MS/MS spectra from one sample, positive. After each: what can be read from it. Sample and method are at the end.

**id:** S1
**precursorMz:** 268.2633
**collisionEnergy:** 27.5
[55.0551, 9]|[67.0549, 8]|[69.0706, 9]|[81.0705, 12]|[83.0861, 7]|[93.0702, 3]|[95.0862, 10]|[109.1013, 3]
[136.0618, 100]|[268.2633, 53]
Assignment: Ion formula probably C17H34NO+. Much of the strong signal is not assigned to this ion.

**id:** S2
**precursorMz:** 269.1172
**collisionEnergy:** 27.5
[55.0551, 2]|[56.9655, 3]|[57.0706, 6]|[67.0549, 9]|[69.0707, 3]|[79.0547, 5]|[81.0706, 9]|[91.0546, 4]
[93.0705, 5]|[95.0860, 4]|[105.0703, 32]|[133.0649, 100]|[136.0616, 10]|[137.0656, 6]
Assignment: Ion C17H17O3+, likely [M+H]+ of C17H16O3; structure open. (p = 0.86).
Annotated peaks: 133.0649: C9H9O+ | 105.0703: C8H9+ | 93.0705: C7H9+ | 91.0546: C7H7+ | 81.0706: C6H9+ | 79.0547: C6H7+ | 67.0549: C5H7+ | 57.0706: C4H9+

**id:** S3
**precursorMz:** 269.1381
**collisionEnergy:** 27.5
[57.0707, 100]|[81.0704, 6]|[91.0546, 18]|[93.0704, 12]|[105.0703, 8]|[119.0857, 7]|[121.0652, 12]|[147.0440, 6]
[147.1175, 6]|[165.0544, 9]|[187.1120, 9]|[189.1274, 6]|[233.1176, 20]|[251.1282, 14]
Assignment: Ion C14H21O5+, likely [M+H]+ of C14H20O5; structure open. (p = 0.72).
Annotated peaks: 251.1282: C14H19O4+ (loss of H2O) | 233.1176: C14H17O3+ (loss of 2 H2O) | 189.1274: C13H17O+ (loss of CH4O4) | 187.1120: C13H15O+ (loss of CH6O4) | 165.0544: C9H9O3+ | 147.1175: C11H15+ | 147.0440: C9H7O2+ | 121.0652: C8H9O+ | 119.0857: C9H11+ | 105.0703: C8H9+ | 93.0704: C7H9+ | 91.0546: C7H7+ | 81.0704: C6H9+ | 57.0707: C4H9+

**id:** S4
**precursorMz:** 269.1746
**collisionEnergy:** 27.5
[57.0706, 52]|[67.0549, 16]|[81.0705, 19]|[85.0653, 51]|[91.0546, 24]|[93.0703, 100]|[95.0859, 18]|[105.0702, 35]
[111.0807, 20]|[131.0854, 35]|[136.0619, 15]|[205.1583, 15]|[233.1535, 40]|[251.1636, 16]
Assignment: Ion C15H25O4+, likely [M+H]+ of C15H24O4; structure open. (p = 0.72).
Annotated peaks: 251.1636: C15H23O3+ (loss of H2O) | 233.1535: C15H21O2+ (loss of 2 H2O) | 205.1583: C14H21O+ (loss of CH2O2 + H2O) | 131.0854: C10H11+ | 111.0807: C7H11O+ | 105.0702: C8H9+ | 95.0859: C7H11+ | 93.0703: C7H9+ | 91.0546: C7H7+ | 85.0653: C5H9O+ | 81.0705: C6H9+ | 67.0549: C5H7+ | 57.0706: C4H9+

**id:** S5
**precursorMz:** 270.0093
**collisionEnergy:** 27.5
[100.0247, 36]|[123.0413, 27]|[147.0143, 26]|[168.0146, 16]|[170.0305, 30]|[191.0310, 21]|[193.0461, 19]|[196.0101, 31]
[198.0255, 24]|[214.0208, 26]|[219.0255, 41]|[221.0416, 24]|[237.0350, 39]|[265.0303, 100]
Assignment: Neutral losses: C2H2O3 to 196.0101.

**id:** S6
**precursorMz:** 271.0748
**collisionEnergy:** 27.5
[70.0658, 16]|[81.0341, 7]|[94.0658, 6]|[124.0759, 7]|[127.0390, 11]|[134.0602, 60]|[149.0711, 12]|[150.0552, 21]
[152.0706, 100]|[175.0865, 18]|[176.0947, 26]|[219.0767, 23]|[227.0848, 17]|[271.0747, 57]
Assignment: [M+H]+ of C11H14N2O4S; best candidate, uncertain: Cc1ncc(CO)c(C2NC(C(=O)O)CS2)c1O. (p = 0.54).
Candidates for C11H14N2O4S [M+H]+, with the chance of each: Cc1ncc(CO)c(C2NC(C(=O)O)CS2)c1O 0.54 | Cc1ncc(CO)c(C=NC(CS)C(=O)O)c1O (in silico) 0.07 | other 0.39
Annotated peaks: 271.0747: C11H15N2O4S+ precursor | 227.0848: C10H15N2O2S+ (loss of CO2) | 219.0767: C11H11N2O3+ (loss of H4OS) | 176.0947: C10H12N2O+• | 175.0865: C10H11N2O+ (loss of CH4O3S) | 152.0706: C8H10NO2+ | 150.0552: C8H8NO2+ | 149.0711: C8H9N2O+ | 134.0602: C8H8NO+ | 127.0390: C6H7O3+ | 124.0759: C7H10NO+ | 94.0658: C6H8N+ | 81.0341: C5H5O+ | 70.0658: C4H8N+

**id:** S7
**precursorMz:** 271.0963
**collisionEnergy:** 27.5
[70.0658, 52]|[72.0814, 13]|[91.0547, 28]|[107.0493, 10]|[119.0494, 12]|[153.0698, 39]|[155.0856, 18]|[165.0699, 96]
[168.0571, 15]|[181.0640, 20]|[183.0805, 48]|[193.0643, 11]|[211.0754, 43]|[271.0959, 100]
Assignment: Neutral losses: C2H4O2 to 211.0754. Fragments with one fitting formula: 155.0856 C12H11+, 107.0493 C7H7O+, 91.0547 C7H7+, 72.0814 C4H10N+.

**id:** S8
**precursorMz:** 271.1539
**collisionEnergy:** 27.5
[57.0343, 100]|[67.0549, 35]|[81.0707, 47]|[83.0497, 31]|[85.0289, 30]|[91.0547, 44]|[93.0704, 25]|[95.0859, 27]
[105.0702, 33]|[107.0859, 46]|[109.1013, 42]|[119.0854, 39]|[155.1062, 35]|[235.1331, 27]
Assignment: Ion C14H23O5+, likely [M+H]+ of C14H22O5; structure open. (p = 0.88).
Annotated peaks: 235.1331: C14H19O3+ (loss of 2 H2O) | 155.1062: C9H15O2+ | 119.0854: C9H11+ | 109.1013: C8H13+ | 107.0859: C8H11+ | 105.0702: C8H9+ | 95.0859: C7H11+ | 93.0704: C7H9+ | 91.0547: C7H7+ | 85.0289: C4H5O2+ | 83.0497: C5H7O+ | 81.0707: C6H9+ | 67.0549: C5H7+ | 57.0343: C3H5O+

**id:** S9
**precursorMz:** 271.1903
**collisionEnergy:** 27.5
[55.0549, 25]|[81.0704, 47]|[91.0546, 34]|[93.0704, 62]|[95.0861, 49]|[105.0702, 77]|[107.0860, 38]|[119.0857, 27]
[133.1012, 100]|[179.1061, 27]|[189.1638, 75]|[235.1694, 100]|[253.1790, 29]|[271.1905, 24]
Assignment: Ion C15H27O4+, likely [M+H]+ of C15H26O4; structure open. (p = 0.82).
Annotated peaks: 271.1905: C15H27O4+ precursor | 235.1694: C15H23O2+ (loss of 2 H2O) | 189.1638: C14H21+ (loss of CH6O4) | 133.1012: C10H13+ | 119.0857: C9H11+ | 107.0860: C8H11+ | 105.0702: C8H9+ | 95.0861: C7H11+ | 93.0704: C7H9+ | 91.0546: C7H7+ | 81.0704: C6H9+ | 55.0549: C4H7+

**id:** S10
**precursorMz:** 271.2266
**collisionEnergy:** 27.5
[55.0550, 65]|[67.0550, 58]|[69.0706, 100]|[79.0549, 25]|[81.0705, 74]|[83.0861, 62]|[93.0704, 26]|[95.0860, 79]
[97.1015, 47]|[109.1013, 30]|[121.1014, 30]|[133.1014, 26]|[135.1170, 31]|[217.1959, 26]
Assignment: The ion is C16H31O3+. Class: Fatty Acyls. (p = 1.00).
Annotated peaks: 217.1959: C16H25+ (loss of 3 H2O) | 135.1170: C10H15+ | 133.1014: C10H13+ | 121.1014: C9H13+ | 109.1013: C8H13+ | 97.1015: C7H13+ | 95.0860: C7H11+ | 93.0704: C7H9+ | 83.0861: C6H11+ | 81.0705: C6H9+ | 79.0549: C6H7+ | 69.0706: C5H9+ | 67.0550: C5H7+ | 55.0550: C4H7+

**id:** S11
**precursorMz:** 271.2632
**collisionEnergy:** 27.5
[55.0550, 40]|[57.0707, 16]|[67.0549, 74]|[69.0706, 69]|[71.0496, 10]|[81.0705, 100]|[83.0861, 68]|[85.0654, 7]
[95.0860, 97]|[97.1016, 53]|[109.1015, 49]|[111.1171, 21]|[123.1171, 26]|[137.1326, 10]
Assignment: Ion C17H35O2+, likely [M+H]+ of C17H34O2; structure open. Class: Fatty Acyls. (p = 0.82).
Annotated peaks: 137.1326: C10H17+ | 123.1171: C9H15+ | 111.1171: C8H15+ | 109.1015: C8H13+ | 97.1016: C7H13+ | 95.0860: C7H11+ | 85.0654: C5H9O+ | 83.0861: C6H11+ | 81.0705: C6H9+ | 71.0496: C4H7O+ | 69.0706: C5H9+ | 67.0549: C5H7+ | 57.0707: C4H9+ | 55.0550: C4H7+

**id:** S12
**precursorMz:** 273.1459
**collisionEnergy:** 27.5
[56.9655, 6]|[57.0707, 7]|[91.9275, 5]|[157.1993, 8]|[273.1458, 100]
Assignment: Ion formula probably C15H22NaO3+.

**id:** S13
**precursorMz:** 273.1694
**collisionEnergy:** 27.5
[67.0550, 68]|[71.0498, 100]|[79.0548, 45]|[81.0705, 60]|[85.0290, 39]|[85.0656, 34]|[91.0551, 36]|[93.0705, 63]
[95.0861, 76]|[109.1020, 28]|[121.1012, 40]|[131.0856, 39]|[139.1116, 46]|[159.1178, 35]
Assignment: Ion C14H25O5+, likely [M+H]+ of C14H24O5; structure open. (p = 0.76).
Annotated peaks: 159.1178: C12H15+ | 139.1116: C9H15O+ | 131.0856: C10H11+ | 121.1012: C9H13+ | 109.1020: C8H13+ | 95.0861: C7H11+ | 93.0705: C7H9+ | 91.0551: C7H7+ | 85.0656: C5H9O+ | 85.0290: C4H5O2+ | 81.0705: C6H9+ | 79.0548: C6H7+ | 71.0498: C4H7O+ | 67.0550: C5H7+

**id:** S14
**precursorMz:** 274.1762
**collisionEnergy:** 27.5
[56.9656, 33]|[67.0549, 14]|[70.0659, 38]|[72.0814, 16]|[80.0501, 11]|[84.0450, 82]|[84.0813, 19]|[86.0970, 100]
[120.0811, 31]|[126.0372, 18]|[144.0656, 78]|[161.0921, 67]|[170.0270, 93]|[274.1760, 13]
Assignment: Ion formula probably C12H24N3O4+. Class: Carboxylic acids and derivatives. (p = 0.60).
Annotated peaks: 274.1760: C12H24N3O4+ precursor | 161.0921: C6H13N2O3+ | 144.0656: C6H10NO3+ | 120.0811: C8H10N+ | 86.0970: C5H12N+ | 84.0813: C5H10N+ | 84.0450: C4H6NO+ | 80.0501: C5H6N+ | 72.0814: C4H10N+ | 70.0659: C4H8N+ | 67.0549: C5H7+

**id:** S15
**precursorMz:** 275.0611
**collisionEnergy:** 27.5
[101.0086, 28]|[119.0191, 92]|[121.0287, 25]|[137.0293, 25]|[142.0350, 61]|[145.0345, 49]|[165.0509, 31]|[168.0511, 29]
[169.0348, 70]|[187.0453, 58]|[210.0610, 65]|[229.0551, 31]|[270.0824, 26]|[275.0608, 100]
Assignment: Neutral losses: CH2O2 to 229.0551.

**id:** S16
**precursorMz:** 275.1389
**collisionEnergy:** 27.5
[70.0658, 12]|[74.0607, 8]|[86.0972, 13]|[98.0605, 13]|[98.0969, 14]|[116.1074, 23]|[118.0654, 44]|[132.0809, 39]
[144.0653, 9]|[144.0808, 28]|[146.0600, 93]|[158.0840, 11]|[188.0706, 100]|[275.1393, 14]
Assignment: Tentatively 3-(1H-indol-3-yl)-2-(2-methylpropanamido)propanoic acid, CC(C)C(=O)NC(Cc1c[nH]c2ccccc12)C(=O)O or a related isomer (C15H18N2O3, [M+H]+). (p = 0.52).
Annotated peaks: 275.1393: C15H19N2O3+ precursor | 188.0706: C11H10NO2+ (loss of C4H9NO) | 158.0840: C10H10N2+• | 146.0600: C9H8NO+ | 144.0808: C10H10N+ | 144.0653: C6H10NO3+ | 132.0809: C9H10N+ | 118.0654: C8H8N+ | 116.1074: C6H14NO+ | 98.0969: C6H12N+ | 98.0605: C5H8NO+ | 86.0972: C5H12N+ | 74.0607: C3H8NO+ | 70.0658: C4H8N+

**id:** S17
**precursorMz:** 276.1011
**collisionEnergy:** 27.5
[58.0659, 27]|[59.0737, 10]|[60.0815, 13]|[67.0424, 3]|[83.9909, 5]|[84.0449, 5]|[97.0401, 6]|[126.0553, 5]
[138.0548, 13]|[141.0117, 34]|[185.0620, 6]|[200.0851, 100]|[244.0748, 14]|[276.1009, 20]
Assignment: Formula candidates: C10H18N3O4S+ (score 0.54, explains 77%). If right, neutral C10H17N3O4S, [M+H]+. Under C10H18N3O4S+: fragments: 244.0748 C9H14N3O3S+, 200.0851 C8H14N3OS+, 141.0117 C5H5N2OS+, 138.0548 C7H8NO2+, 126.0553 C6H8NO2+, 97.0401 C4H5N2O+, 84.0449 C4H6NO+, 83.9909 C3H2NS+, 60.0815 C3H10N+, 58.0659 C3H8N+. Neutral losses: CH4O to 244.0748.

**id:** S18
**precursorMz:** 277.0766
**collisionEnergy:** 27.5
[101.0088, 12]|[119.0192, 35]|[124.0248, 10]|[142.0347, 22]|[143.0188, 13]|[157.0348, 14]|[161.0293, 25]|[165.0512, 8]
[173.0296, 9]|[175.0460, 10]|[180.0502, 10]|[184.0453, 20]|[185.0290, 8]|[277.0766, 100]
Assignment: No confident match or formula.

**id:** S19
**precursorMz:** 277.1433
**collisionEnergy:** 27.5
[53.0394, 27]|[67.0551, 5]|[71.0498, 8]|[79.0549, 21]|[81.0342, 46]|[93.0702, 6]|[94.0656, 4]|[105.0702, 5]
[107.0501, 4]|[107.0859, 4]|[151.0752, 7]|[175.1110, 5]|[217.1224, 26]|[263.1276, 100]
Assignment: Ion formula probably C16H21O4+. (p = 0.86).
Candidates for C16H20O4 [M+H]+, with the chance of each: CC=CC(=O)C1=C(OC)OC(C)(C=CC=CCC)C1=O 0.07 | C=CC=CC(=O)OC1CCC(OC(=O)C=CC=C)CC1 0.05 | C=CC1OC2COC(c3ccccc3)OC2CCC1O 0.04 | other 0.84
Annotated peaks: 263.1276: C15H19O4+ (loss of CH2) | 217.1224: C14H17O2+ (loss of C2H4O2) | 175.1110: C12H15O+ | 151.0752: C9H11O2+ | 107.0859: C8H11+ | 107.0501: C7H7O+ | 105.0702: C8H9+ | 93.0702: C7H9+ | 81.0342: C5H5O+ | 79.0549: C6H7+ | 71.0498: C4H7O+ | 67.0551: C5H7+ | 53.0394: C4H5+

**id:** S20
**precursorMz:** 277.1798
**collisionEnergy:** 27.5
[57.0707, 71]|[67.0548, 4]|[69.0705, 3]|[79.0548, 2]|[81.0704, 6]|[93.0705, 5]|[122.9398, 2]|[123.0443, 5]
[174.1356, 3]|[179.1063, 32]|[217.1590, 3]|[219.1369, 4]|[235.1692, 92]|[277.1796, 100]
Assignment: Tentatively (2,6-ditert-butyl-4-formylphenyl) acetate, CC(=O)Oc1c(C(C)(C)C)cc(C=O)cc1C(C)(C)C or a related isomer (C17H24O3, [M+H]+). (p = 0.50).
Candidates for C17H24O3 [M+H]+, with the chance of each: (2,6-ditert-butyl-4-formylphenyl) acetate, CC(=O)Oc1c(C(C)(C)C)cc(C=O)cc1C(C)(C)C 0.38 | (2,4-ditert-butyl-6-formylphenyl) acetate, CC(=O)Oc1c(C=O)cc(C(C)(C)C)cc1C(C)(C)C 0.05 | (3,6-ditert-butyl-2-formylphenyl) acetate, CC(=O)Oc1c(C(C)(C)C)ccc(C(C)(C)C)c1C=O 0.03 | CC(=O)OC=C1C=C(C(C)(C)C)C(=O)C(C(C)(C)C)=C1 0.03 | other 0.51
Annotated peaks: 277.1796: C17H25O3+ precursor | 235.1692: C15H23O2+ (loss of C2H2O) | 179.1063: C11H15O2+ (loss of C6H10O) | 123.0443: C7H7O2+ | 93.0705: C7H9+ | 81.0704: C6H9+ | 67.0548: C5H7+ | 57.0707: C4H9+

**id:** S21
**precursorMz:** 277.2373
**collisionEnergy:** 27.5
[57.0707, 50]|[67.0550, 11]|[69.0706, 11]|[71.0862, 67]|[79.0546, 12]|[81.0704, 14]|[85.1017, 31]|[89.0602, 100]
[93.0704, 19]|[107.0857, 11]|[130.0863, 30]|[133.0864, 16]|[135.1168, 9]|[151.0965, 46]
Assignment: [M+H]+ of C15H32O4; best candidate, uncertain: 2-[2-(2-nonoxyethoxy)ethoxy]ethanol, CCCCCCCCCOCCOCCOCCO. Class: Organooxygen compounds. (p = 0.60).
Candidates for C15H32O4 [M+H]+, with the chance of each: 2-[2-(2-nonoxyethoxy)ethoxy]ethanol, CCCCCCCCCOCCOCCOCCO 0.60 | other 0.40
Annotated peaks: 151.0965: C6H15O4+ | 135.1168: C10H15+ | 107.0857: C8H11+ | 93.0704: C7H9+ | 85.1017: C6H13+ | 81.0704: C6H9+ | 79.0546: C6H7+ | 71.0862: C5H11+ | 69.0706: C5H9+ | 67.0550: C5H7+ | 57.0707: C4H9+

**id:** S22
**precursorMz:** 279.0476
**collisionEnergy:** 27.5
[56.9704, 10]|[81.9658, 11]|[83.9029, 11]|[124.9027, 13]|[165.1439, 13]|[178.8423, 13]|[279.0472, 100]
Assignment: Likely inorganic or metal-containing ion. (p = 0.65).

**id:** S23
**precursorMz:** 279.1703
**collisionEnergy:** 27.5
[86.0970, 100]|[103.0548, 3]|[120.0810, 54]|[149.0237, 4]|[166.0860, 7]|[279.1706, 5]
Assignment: Tentatively H-Leu-Phe-OH, CC(C)CC(N)C(=O)NC(Cc1ccccc1)C(=O)O or a related isomer (C15H22N2O3, [M+H]+). Class: Carboxylic acids and derivatives. (p = 0.53).
Candidates for C15H22N2O3 [M+H]+, with the chance of each: H-Leu-Phe-OH, CC(C)CC(N)C(=O)NC(Cc1ccccc1)C(=O)O 0.53 | H-Ile-Phe, CCC(C)C(N)C(=O)NC(Cc1ccccc1)C(=O)O 0.06 | other 0.41
Annotated peaks: 279.1706: C15H23N2O3+ precursor | 166.0860: C9H12NO2+ | 120.0810: C8H10N+ | 86.0970: C5H12N+

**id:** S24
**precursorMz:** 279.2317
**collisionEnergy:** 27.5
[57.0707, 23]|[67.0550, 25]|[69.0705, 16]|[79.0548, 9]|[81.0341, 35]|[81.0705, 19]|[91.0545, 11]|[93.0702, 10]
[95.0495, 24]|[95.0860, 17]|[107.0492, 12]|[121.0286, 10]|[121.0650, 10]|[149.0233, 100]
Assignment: The ion is C18H31O2+. (p = 0.99).
Annotated peaks: 121.0650: C8H9O+ | 107.0492: C7H7O+ | 95.0860: C7H11+ | 95.0495: C6H7O+ | 93.0702: C7H9+ | 91.0545: C7H7+ | 81.0705: C6H9+ | 81.0341: C5H5O+ | 79.0548: C6H7+ | 69.0705: C5H9+ | 67.0550: C5H7+ | 57.0707: C4H9+

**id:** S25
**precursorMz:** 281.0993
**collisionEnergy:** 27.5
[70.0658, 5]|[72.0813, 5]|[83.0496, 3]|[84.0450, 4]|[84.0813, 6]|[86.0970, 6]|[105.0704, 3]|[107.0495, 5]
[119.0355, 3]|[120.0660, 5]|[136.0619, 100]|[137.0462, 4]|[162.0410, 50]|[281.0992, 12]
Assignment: [M+H]+ of C10H12N6O4; best candidate, uncertain: 3-hydroxy-2-(7H-purin-6-ylcarbamoylamino)butanoic acid, CC(O)C(NC(=O)Nc1ncnc2nc[nH]c12)C(=O)O. (p = 0.62).
Candidates for C10H12N6O4 [M+H]+, with the chance of each: 3-hydroxy-2-(7H-purin-6-ylcarbamoylamino)butanoic acid, CC(O)C(NC(=O)Nc1ncnc2nc[nH]c12)C(=O)O 0.62 | other 0.38
Annotated peaks: 281.0992: C10H13N6O4+ precursor | 162.0410: C6H4N5O+ | 136.0619: C5H6N5+ | 120.0660: C4H10NO3+ | 84.0813: C5H10N+ | 72.0813: C4H10N+ | 70.0658: C4H8N+

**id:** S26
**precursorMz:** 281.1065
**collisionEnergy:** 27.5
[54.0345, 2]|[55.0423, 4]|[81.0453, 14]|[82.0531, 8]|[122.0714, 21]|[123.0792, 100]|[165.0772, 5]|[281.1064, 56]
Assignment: [M+H]+ of C12H16N4O2S; best candidate, uncertain: Cc1ncc(Cn2c(C)c(CCO)sc2=O)c(N)n1. (p = 0.66).
Candidates for C12H16N4O2S [M+H]+, with the chance of each: Cc1ncc(Cn2c(C)c(CCO)sc2=O)c(N)n1 0.66 | other 0.34
Annotated peaks: 281.1064: C12H17N4O2S+ precursor | 165.0772: C7H9N4O+ | 123.0792: C6H9N3+• | 122.0714: C6H8N3+ | 81.0453: C4H5N2+

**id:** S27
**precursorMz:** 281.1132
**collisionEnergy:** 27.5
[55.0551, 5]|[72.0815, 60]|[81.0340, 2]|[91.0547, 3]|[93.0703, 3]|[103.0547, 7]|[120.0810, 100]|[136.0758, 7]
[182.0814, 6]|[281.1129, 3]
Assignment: [M+H]+ of C13H16N2O5; probably H-phe-asp-oh, NC(Cc1ccccc1)C(=O)NC(CC(=O)O)C(=O)O or a near isomer. Class: Carboxylic acids and derivatives. (p = 0.76).
Candidates for C13H16N2O5 [M+H]+, with the chance of each: H-phe-asp-oh, NC(Cc1ccccc1)C(=O)NC(CC(=O)O)C(=O)O 0.76 | other 0.24
Annotated peaks: 281.1129: C13H17N2O5+ precursor | 182.0814: C9H12NO3+ (loss of C4H5NO2) | 136.0758: C8H10NO+ | 120.0810: C8H10N+ | 103.0547: C8H7+ | 72.0815: C4H10N+ | 55.0551: C4H7+

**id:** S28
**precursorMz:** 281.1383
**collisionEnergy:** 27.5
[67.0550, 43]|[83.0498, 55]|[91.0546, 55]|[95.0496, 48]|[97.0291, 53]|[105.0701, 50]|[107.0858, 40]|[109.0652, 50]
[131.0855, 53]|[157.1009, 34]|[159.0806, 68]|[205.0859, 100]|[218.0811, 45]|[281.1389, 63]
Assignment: Fragments with one fitting formula: 157.1009 C12H13+, 131.0855 C10H11+, 109.0652 C7H9O+, 107.0858 C8H11+, 105.0701 C8H9+, 95.0496 C6H7O+, 91.0546 C7H7+.

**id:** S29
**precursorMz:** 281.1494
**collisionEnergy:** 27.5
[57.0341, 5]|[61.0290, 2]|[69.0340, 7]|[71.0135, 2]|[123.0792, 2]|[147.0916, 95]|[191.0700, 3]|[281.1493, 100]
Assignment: Ion formula probably C14H21N2O4+. (p = 0.77).
Annotated peaks: 281.1493: C14H21N2O4+ precursor | 147.0916: C9H11N2+ | 69.0340: C4H5O+ | 57.0341: C3H5O+

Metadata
Source given for the study: Ginkgo biloba
MS platform: Q Exactive
Study: Reference metabolome of Ginkgo biloba, several tissues, redundant spectra removed
